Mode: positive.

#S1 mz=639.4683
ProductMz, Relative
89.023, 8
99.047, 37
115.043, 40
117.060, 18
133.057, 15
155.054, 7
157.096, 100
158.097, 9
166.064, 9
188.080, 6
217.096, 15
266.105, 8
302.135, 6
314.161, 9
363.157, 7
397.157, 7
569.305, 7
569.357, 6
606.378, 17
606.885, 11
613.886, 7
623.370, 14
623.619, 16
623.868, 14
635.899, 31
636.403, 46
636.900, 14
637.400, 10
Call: By mass alone: 89.023 C3H5O3+. Eluted at 5.3 min.

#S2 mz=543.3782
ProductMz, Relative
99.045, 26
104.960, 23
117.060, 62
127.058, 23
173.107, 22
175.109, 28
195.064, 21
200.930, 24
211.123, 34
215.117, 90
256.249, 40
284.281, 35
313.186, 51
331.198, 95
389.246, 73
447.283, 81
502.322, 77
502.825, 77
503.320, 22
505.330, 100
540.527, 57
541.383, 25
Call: By mass alone: 173.107 C11H13N2+, 99.045 C5H7O2+. Eluted at 5.9 min.

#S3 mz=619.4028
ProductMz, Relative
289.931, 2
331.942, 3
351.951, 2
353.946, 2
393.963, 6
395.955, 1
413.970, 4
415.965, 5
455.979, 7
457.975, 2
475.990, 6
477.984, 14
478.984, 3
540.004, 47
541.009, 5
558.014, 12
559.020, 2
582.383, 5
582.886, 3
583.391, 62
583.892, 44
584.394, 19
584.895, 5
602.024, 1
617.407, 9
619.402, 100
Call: Best ion formula, uncertain: C39H55O6+. This spectrum alone may not be enough to confirm it. Eluted at 6.0 min.

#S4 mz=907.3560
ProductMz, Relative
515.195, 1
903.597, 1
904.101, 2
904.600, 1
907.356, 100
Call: Best ion formula, uncertain: C42H60NaO20+. This scan alone may not settle the call. Eluted at 6.6 min.

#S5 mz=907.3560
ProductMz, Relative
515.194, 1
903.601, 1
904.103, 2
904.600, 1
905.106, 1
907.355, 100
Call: Best ion formula, uncertain: C42H60NaO20+. This scan alone may not settle the call. Eluted at 6.6 min.

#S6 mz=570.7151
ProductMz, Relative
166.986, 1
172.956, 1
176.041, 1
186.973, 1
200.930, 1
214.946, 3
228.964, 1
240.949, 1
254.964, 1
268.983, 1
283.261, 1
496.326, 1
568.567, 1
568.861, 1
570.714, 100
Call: Likely inorganic or metal-containing ion. Eluted at 7.2 min.

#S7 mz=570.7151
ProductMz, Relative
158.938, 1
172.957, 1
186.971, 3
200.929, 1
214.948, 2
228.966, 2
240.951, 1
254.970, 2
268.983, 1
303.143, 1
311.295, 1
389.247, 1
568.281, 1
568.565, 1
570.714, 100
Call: Likely inorganic or metal-containing ion. Eluted at 7.3 min.

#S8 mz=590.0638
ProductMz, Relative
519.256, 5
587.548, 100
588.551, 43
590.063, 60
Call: Likely inorganic or metal-containing ion. Eluted at 7.3 min.

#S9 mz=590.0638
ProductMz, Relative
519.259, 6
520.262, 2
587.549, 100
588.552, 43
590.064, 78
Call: Likely inorganic or metal-containing ion. Eluted at 7.4 min.

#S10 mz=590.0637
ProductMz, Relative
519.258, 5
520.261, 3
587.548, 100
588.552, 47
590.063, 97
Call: Likely inorganic or metal-containing ion. Eluted at 7.4 min.

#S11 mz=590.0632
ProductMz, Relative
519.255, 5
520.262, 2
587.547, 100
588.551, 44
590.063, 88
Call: Likely inorganic or metal-containing ion. Eluted at 7.4 min.

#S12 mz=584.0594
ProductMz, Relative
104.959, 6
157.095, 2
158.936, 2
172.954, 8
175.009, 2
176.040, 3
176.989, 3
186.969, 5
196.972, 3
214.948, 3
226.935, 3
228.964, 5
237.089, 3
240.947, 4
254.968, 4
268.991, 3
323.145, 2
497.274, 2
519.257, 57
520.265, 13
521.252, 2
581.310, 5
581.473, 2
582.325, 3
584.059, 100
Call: Likely inorganic or metal-containing ion. Eluted at 8.0 min.

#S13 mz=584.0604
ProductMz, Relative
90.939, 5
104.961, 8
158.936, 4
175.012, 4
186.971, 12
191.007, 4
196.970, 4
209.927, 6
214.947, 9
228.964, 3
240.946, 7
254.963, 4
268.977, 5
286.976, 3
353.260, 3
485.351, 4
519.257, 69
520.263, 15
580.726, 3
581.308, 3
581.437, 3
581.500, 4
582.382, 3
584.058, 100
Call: Likely inorganic or metal-containing ion. Eluted at 8.1 min.

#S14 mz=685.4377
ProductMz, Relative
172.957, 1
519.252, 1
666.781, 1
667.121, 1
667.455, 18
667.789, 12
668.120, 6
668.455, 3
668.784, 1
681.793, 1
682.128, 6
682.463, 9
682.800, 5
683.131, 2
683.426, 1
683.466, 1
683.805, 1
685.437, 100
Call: Best ion formula, uncertain: C42H63NaO4P+. Another ion of the same compound would help confirm this. Eluted at 8.2 min.

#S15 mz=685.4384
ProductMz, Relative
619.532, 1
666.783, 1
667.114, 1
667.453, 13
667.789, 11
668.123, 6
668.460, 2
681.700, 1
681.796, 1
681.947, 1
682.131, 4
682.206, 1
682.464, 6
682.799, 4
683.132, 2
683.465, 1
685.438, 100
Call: Best ion formula, uncertain: C42H63NaO4P+. Another ion of the same compound would help confirm this. Eluted at 8.2 min.

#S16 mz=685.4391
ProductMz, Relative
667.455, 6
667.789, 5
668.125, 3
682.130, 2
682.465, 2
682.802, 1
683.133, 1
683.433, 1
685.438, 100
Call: Best ion formula, uncertain: C42H63NaO4P+. Another ion of the same compound would help confirm this. Eluted at 8.2 min.

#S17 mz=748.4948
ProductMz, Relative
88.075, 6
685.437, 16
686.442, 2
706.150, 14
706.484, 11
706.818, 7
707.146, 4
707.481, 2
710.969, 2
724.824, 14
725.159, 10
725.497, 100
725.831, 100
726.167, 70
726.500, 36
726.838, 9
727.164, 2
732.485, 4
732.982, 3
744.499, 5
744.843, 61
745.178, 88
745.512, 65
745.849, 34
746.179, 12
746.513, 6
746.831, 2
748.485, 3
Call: Precursor loses C2H2O to 706.484. By mass alone: 88.075 C4H10NO+. Eluted at 8.9 min.

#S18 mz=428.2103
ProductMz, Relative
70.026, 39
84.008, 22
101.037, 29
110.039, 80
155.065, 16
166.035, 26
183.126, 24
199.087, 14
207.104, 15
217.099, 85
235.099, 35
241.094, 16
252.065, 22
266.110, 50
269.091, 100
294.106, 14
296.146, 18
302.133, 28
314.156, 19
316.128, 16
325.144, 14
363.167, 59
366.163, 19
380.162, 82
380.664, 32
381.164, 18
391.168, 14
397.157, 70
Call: Reads as calcium adduct ion (CaC17H39NO6Cl+). Eluted at 9.5 min.

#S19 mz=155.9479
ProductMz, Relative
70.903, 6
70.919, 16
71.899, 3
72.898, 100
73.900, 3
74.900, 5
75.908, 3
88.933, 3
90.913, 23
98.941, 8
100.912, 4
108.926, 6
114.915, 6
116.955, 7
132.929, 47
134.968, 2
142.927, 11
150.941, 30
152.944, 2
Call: Likely inorganic or metal-containing ion. Eluted at 9.5 min.

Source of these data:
Organism: Paenibacillus
Instrument: impact HD
Sample metadata: material: bacterial culture extract; medium: BHI; time: 48 h
Data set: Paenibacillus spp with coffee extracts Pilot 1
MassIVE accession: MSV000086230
